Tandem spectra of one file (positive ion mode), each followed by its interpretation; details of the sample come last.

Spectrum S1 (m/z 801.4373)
801.440; 1.000 C42H66NaO13+ (precursor)
743.427; 0.071
742.423; 0.304
741.419; 0.659
683.401; 0.047
682.403; 0.177
681.399; 0.480
621.378; 0.081
438.344; 0.066
248.084; 0.050
247.082; 0.170 C10H15O7+
189.162; 0.047 C14H21+
187.060; 0.047 C8H11O5+
184.072; 0.043
137.096; 0.046 C9H13O+
127.039; 0.105 C6H7O3+
109.028; 0.044 C6H5O2+
Call: C42H66NaO13+; most likely C42H66O13 as [M+Na]+. No structure assigned. (p = 0.82). It comes off at 535 s.

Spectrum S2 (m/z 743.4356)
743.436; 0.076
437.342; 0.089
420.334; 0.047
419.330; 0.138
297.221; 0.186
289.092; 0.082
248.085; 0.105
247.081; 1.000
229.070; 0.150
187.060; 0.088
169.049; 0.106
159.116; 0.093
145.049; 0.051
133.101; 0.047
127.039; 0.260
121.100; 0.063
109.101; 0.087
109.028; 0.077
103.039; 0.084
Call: Neutral losses: C12H20O10 to 419.330. By mass alone: 159.116 C12H15+, 109.101 C8H13+, 103.039 C4H7O3+. Tentative formulas, best first: C40H64NaO11+ (100% of fragment height). It comes off at 606 s.

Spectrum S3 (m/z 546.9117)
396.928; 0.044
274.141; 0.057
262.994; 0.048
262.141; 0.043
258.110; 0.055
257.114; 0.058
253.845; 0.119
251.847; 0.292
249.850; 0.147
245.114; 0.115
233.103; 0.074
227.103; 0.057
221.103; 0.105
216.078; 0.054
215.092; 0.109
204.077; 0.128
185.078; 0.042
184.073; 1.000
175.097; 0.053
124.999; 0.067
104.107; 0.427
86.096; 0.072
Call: By mass alone: 104.107 C5H14NO+, 86.096 C5H12N+. Often a marker: 104.107 (choline); isomers are possible. It comes off at 568 s.

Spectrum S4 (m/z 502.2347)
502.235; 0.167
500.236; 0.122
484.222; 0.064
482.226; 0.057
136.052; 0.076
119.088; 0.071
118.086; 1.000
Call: By mass alone: 118.086 C5H12NO2+. Tentative formulas, best first: C26H36N3O5S+ (80% of fragment height). It comes off at 857 s.

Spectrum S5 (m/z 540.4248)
540.426; 1.000 C31H58NO6+ (precursor)
538.386; 0.213
366.336; 0.046 C23H44NO2+
341.324; 0.187
340.321; 0.834 C21H42NO2+
284.266; 0.060
283.263; 0.224 C18H35O2+
184.073; 0.244 C9H12O4+•
123.117; 0.256 C9H15+
104.107; 0.157 C5H14NO+
102.092; 0.117 C5H12NO+
Call: Best ion formula, uncertain: C31H58NO6+. This scan alone may not settle the call. (p = 0.76). It comes off at 758 s.
Ranked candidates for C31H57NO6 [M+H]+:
  13% CCCCCCCCCCCCCCCC(=O)OCCN1C(C)(C)CC(OC(=O)CCC(=O)O)CC1(C)C (in silico)
  87% other

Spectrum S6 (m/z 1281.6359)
1281.638; 0.189 C61H98N2NaO25+ (precursor)
630.222; 0.067
499.185; 0.094
498.182; 0.273
336.129; 0.156 C13H22NO9+
205.090; 0.139
204.086; 1.000 C8H14NO5+
186.076; 0.155 C8H12NO4+
168.065; 0.115 C8H10NO3+
138.055; 0.096 C7H8NO2+
126.055; 0.116 C6H8NO2+
Call: [M+Na]+ of C61H98N2O25; probably Sarasinoside B1, CC(=O)NC1C(OC2COC(OC3CCC4(C)C5=C(CCC4C3(C)C)C3CCC(C(C)CC(=O)C=C(C)C)C3(C)CC5)C(OC3OC(COC4OCC(O)C(O)C4OC4OC(CO)C(O)C(O)C4O)C(O)C(O)C3NC(C)=O)C2O)OC(CO)C(O)C1O or a near isomer. Class: Organooxygen compounds. This ion alone may not settle the call. (p = 0.73). It comes off at 487 s.

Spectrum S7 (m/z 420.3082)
420.309; 1.000 C23H43NNaO4+ (precursor)
316.264; 0.058 C21H34NO+
104.070; 0.037 C4H10NO2+
Call: C23H43NNaO4+; most likely C23H43NO4 as [M+Na]+. No structure assigned. Class: Carboxylic acids and derivatives. This ion alone may not settle the call. (p = 0.83). It comes off at 869 s.

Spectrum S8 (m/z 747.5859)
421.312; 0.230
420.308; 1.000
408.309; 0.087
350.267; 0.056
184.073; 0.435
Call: Tentative formulas, best first: C44H79N2O7+ (95% of fragment height). It comes off at 871 s.

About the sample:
Sample origin: Melophlus (sponge)
Extract: dichloromethane-methanol (1:1)
Setting: Guam
Material: frozen sponge tissue
Method: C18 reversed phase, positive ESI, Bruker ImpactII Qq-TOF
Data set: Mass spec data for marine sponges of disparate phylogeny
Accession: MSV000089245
